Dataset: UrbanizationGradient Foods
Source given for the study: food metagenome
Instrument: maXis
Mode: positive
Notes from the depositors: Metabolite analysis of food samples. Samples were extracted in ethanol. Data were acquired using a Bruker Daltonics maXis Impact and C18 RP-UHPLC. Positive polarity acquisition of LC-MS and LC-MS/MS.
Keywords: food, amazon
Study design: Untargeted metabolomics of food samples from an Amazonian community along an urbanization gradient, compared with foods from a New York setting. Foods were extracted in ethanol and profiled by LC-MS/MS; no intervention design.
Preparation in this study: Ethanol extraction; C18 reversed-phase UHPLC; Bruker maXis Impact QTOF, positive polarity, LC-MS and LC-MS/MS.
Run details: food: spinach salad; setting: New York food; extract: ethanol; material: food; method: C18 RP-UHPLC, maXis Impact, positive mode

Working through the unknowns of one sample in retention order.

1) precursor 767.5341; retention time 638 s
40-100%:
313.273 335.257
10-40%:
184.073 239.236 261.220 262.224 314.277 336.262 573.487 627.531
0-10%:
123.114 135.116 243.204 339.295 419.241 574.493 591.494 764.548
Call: Fragments with one fitting formula: 135.116 C10H15+.

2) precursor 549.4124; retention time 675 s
40-100%:
549.414 [C31H58NaO6+ (precursor)]
10-40%:
299.221 [C17H31O4+] 439.377
0-10%:
155.142 [C10H19O+] 271.192 272.193 293.168 298.347 300.222 321.202 [C17H30NaO4+] 327.254 [C19H35O4+] 355.283 356.290 377.272 383.318 411.348 [C25H47O4+] 440.381 461.360
Call: Tentative composition C31H58NaO6+.

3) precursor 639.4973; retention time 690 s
40-100%:
639.498 [C39H68NaO5+ (precursor)]
10-40%:
521.469
0-10%:
563.483 [C39H63O2+ (loss of H5NaO3)] 581.484 [C37H66NaO3+ (loss of C2H2O2)]
Call: Tentative composition C39H68NaO5+. Confidence 0.54.

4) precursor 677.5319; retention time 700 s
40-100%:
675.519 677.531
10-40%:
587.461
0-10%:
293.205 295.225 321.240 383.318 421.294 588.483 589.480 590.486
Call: Tentative composition C39H74NaO7+.
